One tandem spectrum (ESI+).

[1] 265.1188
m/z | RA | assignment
247.0599 | 1000 | 
205.0496 | 979 | C11H9O4+ loss of C2H8N2
161.0602 | 891 | C10H9O2+
93.0704 | 886 | C7H9+
151.0756 | 790 | C9H11O2+
81.0704 | 757 | C6H9+
107.0859 | 716 | C8H11+
95.0497 | 705 | C6H7O+
99.0445 | 657 | C5H7O2+
105.0704 | 624 | C8H9+
175.0758 | 608 | C11H11O2+ loss of C2H6N2O2
95.0859 | 593 | C7H11+
247.1325 | 579 | 
109.0649 | 568 | C7H9O+
121.1015 | 512 | C9H13+
119.0860 | 485 | C9H11+
67.0548 | 477 | C5H7+
85.0655 | 440 | C5H9O+
135.0807 | 423 | C9H11O+
91.0546 | 408 | C7H7+
55.0551 | 402 | C4H7+
69.0706 | 391 | C5H9+
Best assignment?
Tentative composition C13H17N2O4+. A better scan would help confirm this. Estimated probability 0.84. tR 5.7 min.
Structure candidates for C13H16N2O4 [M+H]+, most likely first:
  Phenylacetylglutamine, NC(=O)CCC(NC(=O)Cc1ccccc1)C(=O)O 18%
  none of these 82%

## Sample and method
Source given for the study: chemicals
Instrument: Q Exactive Plus
Preparation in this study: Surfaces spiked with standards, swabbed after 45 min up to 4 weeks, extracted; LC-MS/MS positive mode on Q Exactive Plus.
Setting: Metal surface
Material: hydroxybupropion
Dose: 0.0001 uM
Time: 2880 min
Dataset: Swabbing Project Massive Documents data
